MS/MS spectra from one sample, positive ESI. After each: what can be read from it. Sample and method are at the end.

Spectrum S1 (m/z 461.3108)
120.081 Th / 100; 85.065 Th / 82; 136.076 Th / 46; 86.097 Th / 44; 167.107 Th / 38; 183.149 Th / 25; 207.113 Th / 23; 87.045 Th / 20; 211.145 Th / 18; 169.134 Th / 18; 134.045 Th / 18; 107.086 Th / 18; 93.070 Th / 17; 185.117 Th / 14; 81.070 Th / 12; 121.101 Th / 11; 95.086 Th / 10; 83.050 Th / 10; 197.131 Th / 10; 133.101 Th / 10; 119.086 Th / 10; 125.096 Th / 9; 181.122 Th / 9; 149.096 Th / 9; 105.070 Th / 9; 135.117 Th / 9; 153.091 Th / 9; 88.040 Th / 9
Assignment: By mass alone: 169.134 C9H17N2O+, 149.096 C10H13O+, 136.076 C8H10NO+, 135.117 C10H15+, 133.101 C10H13+, 125.096 C8H13O+, 121.101 C9H13+, 119.086 C9H11+, 107.086 C8H11+, 105.070 C8H9+, 95.086 C7H11+, 93.070 C7H9+, 88.040 C3H6NO2+, 87.045 C4H7O2+, 86.097 C5H12N+, 85.065 C5H9O+, 83.050 C5H7O+, 81.070 C6H9+. Possible markers: 136.076 (tyrosine immonium), 86.097 (leucine or isoleucine immonium). It comes off at 350 s.

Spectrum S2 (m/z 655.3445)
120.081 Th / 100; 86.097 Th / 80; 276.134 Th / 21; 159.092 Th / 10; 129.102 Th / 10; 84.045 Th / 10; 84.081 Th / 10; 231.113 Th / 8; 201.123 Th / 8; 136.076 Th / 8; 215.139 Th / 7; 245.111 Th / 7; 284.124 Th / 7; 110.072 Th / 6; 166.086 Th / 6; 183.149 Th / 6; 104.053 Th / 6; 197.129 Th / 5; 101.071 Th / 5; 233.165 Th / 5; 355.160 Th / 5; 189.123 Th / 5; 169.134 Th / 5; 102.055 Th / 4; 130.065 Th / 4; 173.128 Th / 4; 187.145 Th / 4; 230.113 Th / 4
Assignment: Best ion formula, uncertain: C31H48N6NaO8+. Another ion of the same compound would help confirm this. It comes off at 358 s.
Assigned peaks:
m/z 355.160 C13H24N4NaO6+
m/z 276.134 C14H18N3O3+
m/z 233.165 C14H21N2O+
m/z 231.113 C13H15N2O2+
m/z 215.139 C10H19N2O3+
m/z 201.123 C9H17N2O3+
m/z 197.129 C10H17N2O2+
m/z 189.123 C8H17N2O3+
m/z 187.145 C9H19N2O2+
m/z 183.149 C10H19N2O+
m/z 173.128 C8H17N2O2+
m/z 169.134 C9H17N2O+
m/z 166.086 C9H12NO2+
m/z 159.092 C10H11N2+
m/z 136.076 C8H10NO+
m/z 130.065 C9H8N+
m/z 110.072 C5H8N3+
m/z 102.055 C4H8NO2+
m/z 101.071 C4H9N2O+
m/z 86.097 C5H12N+
m/z 84.081 C5H10N+
m/z 84.045 C4H6NO+

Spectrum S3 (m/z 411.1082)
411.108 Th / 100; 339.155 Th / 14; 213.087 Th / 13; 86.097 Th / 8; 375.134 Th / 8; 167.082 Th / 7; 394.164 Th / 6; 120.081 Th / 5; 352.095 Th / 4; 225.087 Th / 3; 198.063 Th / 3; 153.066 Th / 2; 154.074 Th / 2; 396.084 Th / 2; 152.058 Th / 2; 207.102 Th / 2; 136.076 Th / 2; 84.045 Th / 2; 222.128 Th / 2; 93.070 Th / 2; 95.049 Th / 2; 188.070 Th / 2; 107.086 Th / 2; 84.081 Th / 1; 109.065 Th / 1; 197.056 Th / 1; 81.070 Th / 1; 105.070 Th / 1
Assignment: Losses from the precursor: HCl to 375.134. By mass alone: 167.082 C8H11N2O2+, 153.066 C7H9N2O2+, 136.076 C8H10NO+, 109.065 C7H9O+, 107.086 C8H11+, 105.070 C8H9+, 95.049 C6H7O+, 93.070 C7H9+, 86.097 C5H12N+, 84.081 C5H10N+, 84.045 C4H6NO+, 81.070 C6H9+. Possible markers: 86.097 (leucine or isoleucine immonium). It comes off at 351 s.

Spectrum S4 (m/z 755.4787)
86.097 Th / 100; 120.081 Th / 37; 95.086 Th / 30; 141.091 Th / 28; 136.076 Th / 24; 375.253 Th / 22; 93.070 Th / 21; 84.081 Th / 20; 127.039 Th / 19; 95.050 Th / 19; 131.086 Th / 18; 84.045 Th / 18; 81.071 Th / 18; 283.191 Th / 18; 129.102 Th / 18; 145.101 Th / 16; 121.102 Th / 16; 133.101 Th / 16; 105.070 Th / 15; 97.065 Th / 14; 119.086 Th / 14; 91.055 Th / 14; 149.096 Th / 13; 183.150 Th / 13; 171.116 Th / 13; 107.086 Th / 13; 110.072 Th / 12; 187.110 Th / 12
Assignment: By mass alone: 149.096 C10H13O+, 145.101 C11H13+, 141.091 C8H13O2+, 136.076 C8H10NO+, 133.101 C10H13+, 131.086 C10H11+, 127.039 C6H7O3+, 121.102 C9H13+, 119.086 C9H11+, 110.072 C5H8N3+, 107.086 C8H11+, 105.070 C8H9+, 97.065 C6H9O+, 95.086 C7H11+, 95.050 C6H7O+, 93.070 C7H9+, 91.055 C7H7+, 86.097 C5H12N+, 84.081 C5H10N+, 84.045 C4H6NO+, 81.071 C6H9+. Possible markers: 136.076 (tyrosine immonium), 86.097 (leucine or isoleucine immonium), 84.081 (lysine or pipecolate immonium). It comes off at 363 s.

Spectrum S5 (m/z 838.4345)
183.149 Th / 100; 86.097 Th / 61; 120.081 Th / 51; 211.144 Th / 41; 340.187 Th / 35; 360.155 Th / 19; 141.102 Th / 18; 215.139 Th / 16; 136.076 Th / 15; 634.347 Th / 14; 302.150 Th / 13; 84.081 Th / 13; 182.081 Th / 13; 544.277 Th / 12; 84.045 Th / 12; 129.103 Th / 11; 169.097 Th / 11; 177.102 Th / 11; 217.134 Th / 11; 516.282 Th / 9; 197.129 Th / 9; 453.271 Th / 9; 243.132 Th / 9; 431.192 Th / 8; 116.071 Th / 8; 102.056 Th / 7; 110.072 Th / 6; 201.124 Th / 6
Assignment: By mass alone: 169.097 C8H13N2O2+, 141.102 C7H13N2O+, 136.076 C8H10NO+, 116.071 C5H10NO2+, 110.072 C5H8N3+, 102.056 C4H8NO2+, 86.097 C5H12N+, 84.081 C5H10N+, 84.045 C4H6NO+. Possible markers: 136.076 (tyrosine immonium), 86.097 (leucine or isoleucine immonium). It comes off at 362 s.

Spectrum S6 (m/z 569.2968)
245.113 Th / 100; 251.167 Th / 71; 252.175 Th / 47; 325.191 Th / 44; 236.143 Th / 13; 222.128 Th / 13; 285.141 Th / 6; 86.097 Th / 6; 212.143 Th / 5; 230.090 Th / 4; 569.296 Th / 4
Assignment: By mass alone: 86.097 C5H12N+. Ranked ion formulas (unconfirmed): C30H41N4O7+, score 0.14. It comes off at 355 s.

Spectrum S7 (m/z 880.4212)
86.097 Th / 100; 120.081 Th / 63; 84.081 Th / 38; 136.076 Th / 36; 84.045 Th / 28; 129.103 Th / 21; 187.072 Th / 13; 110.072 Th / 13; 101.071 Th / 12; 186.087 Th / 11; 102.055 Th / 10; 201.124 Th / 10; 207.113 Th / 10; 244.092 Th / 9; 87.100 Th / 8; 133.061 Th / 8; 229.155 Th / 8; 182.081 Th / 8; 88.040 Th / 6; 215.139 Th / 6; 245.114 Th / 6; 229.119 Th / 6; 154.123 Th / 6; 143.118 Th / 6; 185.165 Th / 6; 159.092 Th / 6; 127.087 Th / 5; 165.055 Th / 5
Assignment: By mass alone: 159.092 C10H11N2+, 154.123 C9H16NO+, 143.118 C7H15N2O+, 136.076 C8H10NO+, 127.087 C6H11N2O+, 110.072 C5H8N3+, 102.055 C4H8NO2+, 101.071 C4H9N2O+, 88.040 C3H6NO2+, 86.097 C5H12N+, 84.081 C5H10N+, 84.045 C4H6NO+. Possible markers: 136.076 (tyrosine immonium), 86.097 (leucine or isoleucine immonium), 84.081 (lysine or pipecolate immonium). It comes off at 362 s.

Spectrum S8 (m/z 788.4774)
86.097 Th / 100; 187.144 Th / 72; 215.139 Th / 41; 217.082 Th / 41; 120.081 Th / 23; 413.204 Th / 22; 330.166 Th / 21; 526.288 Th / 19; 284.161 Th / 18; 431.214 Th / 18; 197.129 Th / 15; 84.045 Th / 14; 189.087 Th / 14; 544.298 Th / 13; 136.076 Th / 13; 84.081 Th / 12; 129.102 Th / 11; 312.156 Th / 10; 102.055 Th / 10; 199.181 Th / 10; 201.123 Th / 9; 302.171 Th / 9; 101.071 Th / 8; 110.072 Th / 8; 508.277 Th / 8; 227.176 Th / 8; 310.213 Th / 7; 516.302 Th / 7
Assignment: By mass alone: 136.076 C8H10NO+, 110.072 C5H8N3+, 102.055 C4H8NO2+, 101.071 C4H9N2O+, 86.097 C5H12N+, 84.081 C5H10N+, 84.045 C4H6NO+. Possible markers: 86.097 (leucine or isoleucine immonium). It comes off at 354 s.

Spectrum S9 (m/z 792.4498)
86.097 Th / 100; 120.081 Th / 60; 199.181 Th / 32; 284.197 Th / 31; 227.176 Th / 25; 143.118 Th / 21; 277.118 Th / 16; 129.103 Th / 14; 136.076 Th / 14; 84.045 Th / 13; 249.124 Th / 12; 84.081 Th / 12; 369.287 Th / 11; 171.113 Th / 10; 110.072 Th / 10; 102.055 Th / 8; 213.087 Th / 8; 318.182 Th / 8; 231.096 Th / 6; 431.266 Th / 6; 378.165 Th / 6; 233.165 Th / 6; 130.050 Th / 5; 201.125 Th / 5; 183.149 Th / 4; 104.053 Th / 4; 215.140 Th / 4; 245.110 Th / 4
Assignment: By mass alone: 171.113 C8H15N2O2+, 143.118 C7H15N2O+, 136.076 C8H10NO+, 130.050 C5H8NO3+, 110.072 C5H8N3+, 102.055 C4H8NO2+, 86.097 C5H12N+, 84.081 C5H10N+, 84.045 C4H6NO+. Possible markers: 86.097 (leucine or isoleucine immonium). It comes off at 362 s.

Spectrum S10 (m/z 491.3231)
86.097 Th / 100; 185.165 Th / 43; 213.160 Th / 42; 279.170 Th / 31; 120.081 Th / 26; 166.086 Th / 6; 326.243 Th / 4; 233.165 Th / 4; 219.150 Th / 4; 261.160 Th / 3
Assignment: [M+H]+ of C26H42N4O5; a weak lead is CC(C)CC(N)C(=O)NC(CC(C)C)C(=O)NC(C(=O)NC(Cc1ccccc1)C(=O)O)C(C)C or something close to it. Likely class: Polypeptides. It comes off at 350 s.
Assigned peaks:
m/z 326.243 C17H32N3O3+ (loss of C9H11NO2)
m/z 279.170 C15H23N2O3+
m/z 233.165 C14H21N2O+
m/z 213.160 C11H21N2O2+
m/z 185.165 C10H21N2O+
m/z 166.086 C9H12NO2+
m/z 86.097 C5H12N+
Ranked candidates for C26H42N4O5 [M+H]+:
CC(C)CC(N)C(=O)NC(C(=O)NC(CC(C)C)C(=O)NC(Cc1ccccc1)C(=O)O)C(C)C (in silico) (0.06)
CC(C)CC(N)C(=O)NC(CC(C)C)C(=O)NC(C(=O)NC(Cc1ccccc1)C(=O)O)C(C)C (0.05)
other (0.89)

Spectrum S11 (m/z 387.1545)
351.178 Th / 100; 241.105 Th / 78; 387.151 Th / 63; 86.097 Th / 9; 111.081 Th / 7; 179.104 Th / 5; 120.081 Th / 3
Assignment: Losses from the precursor: HCl to 351.178. By mass alone: 111.081 C7H11O+, 86.097 C5H12N+. It comes off at 362 s.

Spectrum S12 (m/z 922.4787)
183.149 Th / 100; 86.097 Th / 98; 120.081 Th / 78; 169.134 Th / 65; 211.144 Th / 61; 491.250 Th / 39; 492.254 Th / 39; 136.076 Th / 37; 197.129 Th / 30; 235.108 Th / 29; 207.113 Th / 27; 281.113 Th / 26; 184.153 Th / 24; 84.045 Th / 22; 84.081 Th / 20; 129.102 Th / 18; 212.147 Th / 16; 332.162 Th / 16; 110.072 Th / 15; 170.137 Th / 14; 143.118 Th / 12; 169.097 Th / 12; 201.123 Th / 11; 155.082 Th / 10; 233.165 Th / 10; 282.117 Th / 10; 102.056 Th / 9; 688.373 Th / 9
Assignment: By mass alone: 169.134 C9H17N2O+, 169.097 C8H13N2O2+, 155.082 C7H11N2O2+, 143.118 C7H15N2O+, 136.076 C8H10NO+, 110.072 C5H8N3+, 102.056 C4H8NO2+, 86.097 C5H12N+, 84.081 C5H10N+, 84.045 C4H6NO+. Possible markers: 136.076 (tyrosine immonium), 110.072 (histidine immonium), 86.097 (leucine or isoleucine immonium). It comes off at 352 s.

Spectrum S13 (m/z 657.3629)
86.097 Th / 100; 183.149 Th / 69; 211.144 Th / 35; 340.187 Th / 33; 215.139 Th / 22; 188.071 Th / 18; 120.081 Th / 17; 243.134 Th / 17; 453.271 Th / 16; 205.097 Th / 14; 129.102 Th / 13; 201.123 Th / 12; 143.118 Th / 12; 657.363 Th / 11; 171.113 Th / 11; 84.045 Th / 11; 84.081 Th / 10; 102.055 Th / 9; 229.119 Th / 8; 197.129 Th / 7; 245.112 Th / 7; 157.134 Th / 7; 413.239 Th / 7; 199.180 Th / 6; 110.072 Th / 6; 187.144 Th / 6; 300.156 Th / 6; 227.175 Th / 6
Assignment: By mass alone: 171.113 C8H15N2O2+, 157.134 C8H17N2O+, 143.118 C7H15N2O+, 110.072 C5H8N3+, 102.055 C4H8NO2+, 86.097 C5H12N+, 84.081 C5H10N+, 84.045 C4H6NO+. Possible markers: 86.097 (leucine or isoleucine immonium). It comes off at 355 s.

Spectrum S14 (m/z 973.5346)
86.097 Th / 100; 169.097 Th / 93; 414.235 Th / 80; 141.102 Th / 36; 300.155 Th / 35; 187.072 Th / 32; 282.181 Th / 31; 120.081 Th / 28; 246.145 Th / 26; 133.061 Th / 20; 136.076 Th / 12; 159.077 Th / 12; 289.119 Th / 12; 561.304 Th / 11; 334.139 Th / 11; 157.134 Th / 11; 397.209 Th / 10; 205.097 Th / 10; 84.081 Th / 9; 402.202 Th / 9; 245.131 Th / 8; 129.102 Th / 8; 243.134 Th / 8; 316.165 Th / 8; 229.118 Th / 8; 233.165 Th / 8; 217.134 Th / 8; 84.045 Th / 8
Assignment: By mass alone: 169.097 C8H13N2O2+, 159.077 C6H11N2O3+, 157.134 C8H17N2O+, 141.102 C7H13N2O+, 136.076 C8H10NO+, 86.097 C5H12N+, 84.081 C5H10N+, 84.045 C4H6NO+. Possible markers: 86.097 (leucine or isoleucine immonium). It comes off at 357 s.

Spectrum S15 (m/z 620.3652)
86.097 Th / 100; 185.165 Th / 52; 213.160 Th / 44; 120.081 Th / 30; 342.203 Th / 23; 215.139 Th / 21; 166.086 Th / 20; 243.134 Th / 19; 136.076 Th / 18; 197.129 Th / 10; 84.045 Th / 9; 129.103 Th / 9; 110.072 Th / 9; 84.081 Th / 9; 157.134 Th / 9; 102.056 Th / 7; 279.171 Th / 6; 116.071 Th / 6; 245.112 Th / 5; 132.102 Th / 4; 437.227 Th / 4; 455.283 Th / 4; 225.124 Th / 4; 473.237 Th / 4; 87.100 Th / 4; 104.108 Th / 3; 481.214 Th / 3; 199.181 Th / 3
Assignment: [M+H]+ of C31H49N5O8; a weak lead is CC(C)CC(N)C(=O)NC(CCC(=O)O)C(=O)NC(C(=O)NC(CC(C)C)C(=O)NC(Cc1ccccc1)C(=O)O)C(C)C or something close to it. It comes off at 361 s.
Assigned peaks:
m/z 342.203 C16H28N3O5+
m/z 279.171 C15H23N2O3+
m/z 243.134 C11H19N2O4+
m/z 215.139 C10H19N2O3+
m/z 213.160 C11H21N2O2+
m/z 197.129 C10H17N2O2+
m/z 185.165 C10H21N2O+
m/z 166.086 C9H12NO2+
m/z 157.134 C8H17N2O+
m/z 136.076 C8H10NO+
m/z 132.102 C6H14NO2+
m/z 116.071 C5H10NO2+
m/z 110.072 C5H8N3+
m/z 102.056 C4H8NO2+
m/z 86.097 C5H12N+
m/z 84.081 C5H10N+
m/z 84.045 C4H6NO+

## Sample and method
Species named by the depositors: Lingulodinium
Mass spectrometer: Q Exactive
Study design: Environmental metabolomics of seawater dissolved organic matter and sea spray aerosol collected during a spring dinoflagellate red tide at a coastal pier. Samples were taken on successive days to follow changes over the bloom.
Sample: material: seawater dissolved organic matter (PPL extracted); setting: coastal pier, red tide bloom; method: positive mode
Title: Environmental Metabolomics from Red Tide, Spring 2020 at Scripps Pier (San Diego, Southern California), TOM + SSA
